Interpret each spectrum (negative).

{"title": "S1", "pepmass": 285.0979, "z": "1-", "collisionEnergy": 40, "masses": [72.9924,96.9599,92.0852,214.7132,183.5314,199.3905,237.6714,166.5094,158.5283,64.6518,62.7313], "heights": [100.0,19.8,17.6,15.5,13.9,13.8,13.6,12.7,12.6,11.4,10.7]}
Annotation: Best ion formula, uncertain: C13H17O7-. Much of the strong signal is not assigned to this ion. tR 8.7 min.

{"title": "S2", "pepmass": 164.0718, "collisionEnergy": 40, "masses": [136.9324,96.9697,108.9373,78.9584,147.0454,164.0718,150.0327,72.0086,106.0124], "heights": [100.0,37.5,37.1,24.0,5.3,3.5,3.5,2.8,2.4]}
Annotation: The ion is C9H10NO2-. Much of the strong signal is not assigned to this ion. The spectrum may be mixed. tR 8.5 min.

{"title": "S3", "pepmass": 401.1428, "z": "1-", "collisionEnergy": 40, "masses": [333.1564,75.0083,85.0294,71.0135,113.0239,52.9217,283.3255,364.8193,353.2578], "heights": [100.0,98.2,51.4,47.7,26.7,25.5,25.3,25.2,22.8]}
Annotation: Ion C16H26NaO10-, likely [M-H+HCOONa]- of C15H26O8; structure open. Another ion of the same compound would help confirm this. tR 9.2 min.
Peak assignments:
  71.0135 C3H3O2-
  75.0083 C2H3O3-
  85.0294 C4H5O2-
  113.0239 C5H5O3-
  333.1564 C15H25O8-

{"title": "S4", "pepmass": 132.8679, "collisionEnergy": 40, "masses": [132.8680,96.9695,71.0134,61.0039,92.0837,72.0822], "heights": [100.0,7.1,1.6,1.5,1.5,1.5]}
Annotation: Unassigned. tR 8.6 min.

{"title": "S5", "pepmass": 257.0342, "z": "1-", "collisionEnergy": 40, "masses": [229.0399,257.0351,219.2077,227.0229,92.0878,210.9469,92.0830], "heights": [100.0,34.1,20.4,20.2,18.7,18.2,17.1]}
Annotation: Neutral losses: CO to 229.0399, CH2O to 227.0229. tR 8.6 min.

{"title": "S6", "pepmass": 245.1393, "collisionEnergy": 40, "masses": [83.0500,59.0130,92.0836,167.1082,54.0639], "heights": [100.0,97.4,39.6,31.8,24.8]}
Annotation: Ion C12H21O5-, likely [M-H]- of C12H22O5; structure open. tR 9.0 min.
Peak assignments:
  59.0130 C2H3O2-
  83.0500 C5H7O-
  167.1082 C10H15O2-

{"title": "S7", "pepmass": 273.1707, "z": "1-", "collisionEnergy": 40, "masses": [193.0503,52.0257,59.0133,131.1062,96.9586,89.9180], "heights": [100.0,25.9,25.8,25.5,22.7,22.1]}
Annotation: Best ion formula, uncertain: C14H25O5-. Much of the strong signal is not assigned to this ion. tR 9.1 min.

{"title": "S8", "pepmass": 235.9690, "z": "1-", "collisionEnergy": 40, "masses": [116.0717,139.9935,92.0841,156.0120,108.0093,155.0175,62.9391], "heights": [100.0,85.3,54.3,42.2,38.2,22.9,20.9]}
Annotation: Neutral losses: SO3 to 156.0120. tR 9.2 min.

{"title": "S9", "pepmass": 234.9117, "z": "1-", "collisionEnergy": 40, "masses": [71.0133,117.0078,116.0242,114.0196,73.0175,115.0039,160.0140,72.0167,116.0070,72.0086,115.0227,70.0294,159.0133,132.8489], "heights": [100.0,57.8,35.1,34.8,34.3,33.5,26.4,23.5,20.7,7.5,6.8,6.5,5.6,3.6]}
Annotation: No confident match or formula. The spectrum may be mixed. tR 8.5 min.

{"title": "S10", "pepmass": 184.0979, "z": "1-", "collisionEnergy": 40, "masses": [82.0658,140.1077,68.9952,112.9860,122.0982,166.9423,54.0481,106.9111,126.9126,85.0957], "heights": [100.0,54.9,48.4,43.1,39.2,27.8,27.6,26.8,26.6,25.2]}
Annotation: Best ion formula, uncertain: C9H14NO3-. tR 8.5 min.
Chance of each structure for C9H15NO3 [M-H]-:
  2-Hepteneoylglycine, CCCCC=CC(=O)C(N)C(=O)O: 0.14
  not listed: 0.86
Peak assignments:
  82.0658 C5H8N-
  122.0982 C8H12N-
  140.1077 C8H14NO-

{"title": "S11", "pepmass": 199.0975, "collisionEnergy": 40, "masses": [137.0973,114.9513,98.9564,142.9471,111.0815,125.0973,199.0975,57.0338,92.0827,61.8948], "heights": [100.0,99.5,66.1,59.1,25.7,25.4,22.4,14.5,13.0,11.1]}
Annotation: The ion is C10H15O4-. Much of the strong signal is not assigned to this ion. tR 8.7 min.

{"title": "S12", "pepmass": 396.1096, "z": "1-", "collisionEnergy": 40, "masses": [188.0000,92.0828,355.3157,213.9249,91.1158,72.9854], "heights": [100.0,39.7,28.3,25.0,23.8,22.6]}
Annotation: The ion is C16H23NNaO7S-. Another ion of the same compound would help confirm this. Much of the strong signal is not assigned to this ion. tR 8.9 min.

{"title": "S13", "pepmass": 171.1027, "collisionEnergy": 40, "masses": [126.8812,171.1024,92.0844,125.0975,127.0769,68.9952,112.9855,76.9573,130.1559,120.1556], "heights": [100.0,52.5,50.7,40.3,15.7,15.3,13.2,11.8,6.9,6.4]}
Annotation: Best ion formula, uncertain: C9H15O3-. Possibly formed in the source. Much of the strong signal is not assigned to this ion. The spectrum may be mixed. tR 9.0 min.

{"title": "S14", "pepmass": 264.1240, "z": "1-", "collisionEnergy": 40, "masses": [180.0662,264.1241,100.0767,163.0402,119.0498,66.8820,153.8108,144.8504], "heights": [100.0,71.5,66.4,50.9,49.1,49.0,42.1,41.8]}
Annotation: Ion C14H18NO4-, likely [M-H]- of C14H19NO4; structure open. tR 9.1 min.
Chance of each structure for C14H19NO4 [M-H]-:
  3-(4-hydroxyphenyl)-2-(pentanoylamino)propanoic acid, CCCCC(=O)NC(Cc1ccc(O)cc1)C(=O)O (in silico): 0.14
  3-(4-hydroxyphenyl)-2-(3-methylbutanoylamino)propanoic acid, CC(C)CC(=O)NC(Cc1ccc(O)cc1)C(=O)O: 0.06
  3-(4-hydroxyphenyl)-2-(2-methylbutanoylamino)propanoic acid, CCC(C)C(=O)NC(Cc1ccc(O)cc1)C(=O)O: 0.05
  not listed: 0.75
Peak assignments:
  100.0767 C5H10NO-
  119.0498 C8H7O-
  163.0402 C9H7O3-
  180.0662 C9H10NO3-
  264.1241 precursor

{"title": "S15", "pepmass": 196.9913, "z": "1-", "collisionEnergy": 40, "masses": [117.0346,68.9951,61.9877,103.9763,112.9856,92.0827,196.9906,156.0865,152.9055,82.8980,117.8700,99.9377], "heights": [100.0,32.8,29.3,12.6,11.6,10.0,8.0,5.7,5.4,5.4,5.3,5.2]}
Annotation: Best ion formula, uncertain: C8H5O4S-. Another ion of the same compound would help confirm this. tR 9.2 min.
Peak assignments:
  117.0346 C8H5O-
  196.9906 precursor

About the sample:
Source: Canis lupus familiaris
MS platform: Thermo Q Exactive Orbitrap
Run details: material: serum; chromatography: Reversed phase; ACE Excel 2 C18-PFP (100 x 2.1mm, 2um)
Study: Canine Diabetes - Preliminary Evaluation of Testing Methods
